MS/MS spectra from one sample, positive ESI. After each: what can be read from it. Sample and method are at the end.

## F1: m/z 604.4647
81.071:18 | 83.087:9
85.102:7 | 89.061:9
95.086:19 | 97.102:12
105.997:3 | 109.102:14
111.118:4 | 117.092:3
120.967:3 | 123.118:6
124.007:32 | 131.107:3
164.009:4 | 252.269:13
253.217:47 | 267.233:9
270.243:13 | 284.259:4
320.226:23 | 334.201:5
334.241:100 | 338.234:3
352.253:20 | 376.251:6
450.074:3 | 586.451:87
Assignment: C33H66NO6S+; most likely C33H65NO6S as [M+H]+. No structure assigned. Eluted at 9.7 min.
Annotated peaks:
81.071 = C6H9+
83.087 = C6H11+
85.102 = C6H13+
95.086 = C7H11+
97.102 = C7H13+
109.102 = C8H13+
111.118 = C8H15+
123.118 = C9H15+
124.007 = C2H6NO3S+
252.269 = C17H34N+
253.217 = C16H29O2+
267.233 = C17H31O2+
270.243 = C16H32NO2+
320.226 = C16H34NO3S+
334.241 = C17H36NO3S+
352.253 = C17H38NO4S+
376.251 = C19H38NO4S+
586.451 = C33H64NO5S+ loss of H2O

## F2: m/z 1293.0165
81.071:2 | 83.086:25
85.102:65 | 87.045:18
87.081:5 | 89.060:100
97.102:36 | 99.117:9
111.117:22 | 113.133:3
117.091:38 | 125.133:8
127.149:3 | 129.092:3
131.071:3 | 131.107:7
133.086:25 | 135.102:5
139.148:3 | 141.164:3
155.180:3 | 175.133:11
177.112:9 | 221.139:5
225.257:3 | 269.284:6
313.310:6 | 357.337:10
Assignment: Small ions: 133.086 C6H13O3+, 131.107 C7H15O2+, 125.133 C9H17+, 117.091 C6H13O2+, 111.117 C8H15+, 99.117 C7H15+, 97.102 C7H13+, 89.060 C4H9O2+, 87.081 C5H11O+, 87.045 C4H7O2+, 85.102 C6H13+, 83.086 C6H11+. Often a marker: 133.086 (polyethylene glycol unit), 89.060 (polyethylene glycol unit); isomers are possible. Eluted at 11.2 min.

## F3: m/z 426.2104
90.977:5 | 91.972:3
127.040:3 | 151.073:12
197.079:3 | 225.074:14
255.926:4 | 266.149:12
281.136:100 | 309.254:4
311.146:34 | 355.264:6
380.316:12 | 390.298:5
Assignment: Formula candidates: C19H33NNaO8+ (65% of fragment height). Eluted at 9.4 min.

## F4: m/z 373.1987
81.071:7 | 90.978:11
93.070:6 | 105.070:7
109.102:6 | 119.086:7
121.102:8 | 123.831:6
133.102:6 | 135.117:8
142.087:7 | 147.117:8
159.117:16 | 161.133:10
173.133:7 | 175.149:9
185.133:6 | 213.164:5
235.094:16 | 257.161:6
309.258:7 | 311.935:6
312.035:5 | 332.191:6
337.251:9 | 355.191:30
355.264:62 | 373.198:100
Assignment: C20H30NaO5+; most likely C20H30O5 as [M+Na]+. No structure assigned. Eluted at 9.0 min.

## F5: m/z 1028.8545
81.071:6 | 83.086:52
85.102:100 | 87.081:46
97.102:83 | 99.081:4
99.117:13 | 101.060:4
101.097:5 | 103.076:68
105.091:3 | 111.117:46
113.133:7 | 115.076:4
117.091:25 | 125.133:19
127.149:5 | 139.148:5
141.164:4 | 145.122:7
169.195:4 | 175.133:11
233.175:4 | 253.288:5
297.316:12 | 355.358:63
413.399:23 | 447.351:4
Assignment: Small ions: 145.122 C8H17O2+, 139.148 C10H19+, 125.133 C9H17+, 117.091 C6H13O2+, 113.133 C8H17+, 111.117 C8H15+, 103.076 C5H11O2+, 99.117 C7H15+, 97.102 C7H13+, 87.081 C5H11O+, 85.102 C6H13+, 83.086 C6H11+, 81.071 C6H9+. Eluted at 13.4 min.

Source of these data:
Organism: Mus musculus
Acquired on: Q Exactive
Study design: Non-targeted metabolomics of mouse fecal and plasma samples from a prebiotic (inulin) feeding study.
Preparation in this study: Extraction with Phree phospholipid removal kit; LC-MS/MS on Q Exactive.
Treatment: inulin prebiotic
Extract: Phree phospholipid removal kit
Material: plasma
Project: Plasma and Fecal Samples
